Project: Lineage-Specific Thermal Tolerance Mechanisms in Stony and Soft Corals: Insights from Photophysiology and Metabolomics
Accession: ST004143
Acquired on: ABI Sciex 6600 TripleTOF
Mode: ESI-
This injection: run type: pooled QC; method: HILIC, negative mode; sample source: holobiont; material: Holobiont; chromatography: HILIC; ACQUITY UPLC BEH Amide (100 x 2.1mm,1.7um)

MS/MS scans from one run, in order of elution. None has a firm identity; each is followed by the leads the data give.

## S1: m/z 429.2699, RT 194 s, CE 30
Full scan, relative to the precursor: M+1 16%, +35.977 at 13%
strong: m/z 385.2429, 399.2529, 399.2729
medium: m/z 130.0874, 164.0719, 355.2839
Candidate ion formulas, none certain: C20H37N4O6-, score 0.09. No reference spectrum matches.

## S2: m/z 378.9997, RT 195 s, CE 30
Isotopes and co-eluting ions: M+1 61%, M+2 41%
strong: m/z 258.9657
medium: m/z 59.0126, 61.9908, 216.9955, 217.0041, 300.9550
Likely inorganic or metal-containing ion.

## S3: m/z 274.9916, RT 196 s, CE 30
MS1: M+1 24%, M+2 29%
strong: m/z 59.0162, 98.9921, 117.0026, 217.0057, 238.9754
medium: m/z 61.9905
Likely inorganic or metal-containing ion. A better scan would help confirm this.

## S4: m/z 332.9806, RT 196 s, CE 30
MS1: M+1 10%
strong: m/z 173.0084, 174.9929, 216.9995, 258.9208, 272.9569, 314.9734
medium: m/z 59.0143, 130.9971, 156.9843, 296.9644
Mass differences fit C2H4O2 to 272.9569. Fragments with one fitting formula: 59.0143 C2H3O2-. Candidate ion formulas, none certain: C9H7ClN4O6P-, score 0.16. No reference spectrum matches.

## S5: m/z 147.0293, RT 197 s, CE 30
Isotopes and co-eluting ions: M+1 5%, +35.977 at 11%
strong: m/z 44.9982 [CHO2-], 61.9875
Best ion formula, uncertain: C5H7O5-.

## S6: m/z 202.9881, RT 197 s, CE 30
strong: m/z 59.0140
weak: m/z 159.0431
Fragments with one fitting formula: 59.0140 C2H3O2-. Candidate ion formulas, none certain: C3H9O6P2-, score 0.35. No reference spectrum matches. The spectrum may be mixed.

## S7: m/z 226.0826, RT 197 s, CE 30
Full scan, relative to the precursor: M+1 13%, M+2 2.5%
strong: m/z 41.9988 [CNO-], 61.9885, 93.0451 [C5H5N2-]
The ion is C9H12N3O4-.

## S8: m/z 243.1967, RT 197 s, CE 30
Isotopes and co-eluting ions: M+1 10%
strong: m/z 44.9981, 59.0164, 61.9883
The ion is C14H27O3-. Some main peaks are unassigned, so the spectrum may be mixed.
